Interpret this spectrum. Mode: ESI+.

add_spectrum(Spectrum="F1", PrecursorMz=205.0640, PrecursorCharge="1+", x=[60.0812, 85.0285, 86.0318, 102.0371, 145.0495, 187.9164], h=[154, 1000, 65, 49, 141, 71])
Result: Best ion formula, uncertain: C7H13N2O3S+. This ion alone may not settle the call. Estimated probability 0.85. Observed at 0.4 min.
Assigned peaks: 60.0812 C3H10N+ loss of C4H3NO3S | 85.0285 C4H5O2+ loss of C3H8N2OS | 102.0371 C4H8NS+ loss of C3H5NO3

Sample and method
Source: Mus musculus
Acquired on: Q Exactive
Method: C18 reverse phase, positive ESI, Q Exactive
Material: adrenal gland
Sex: female
Extract: methanol-water (1:1)
Data set: ABX 3D Mouse Plates 17-21
Keywords: Antibiotics, mouse models
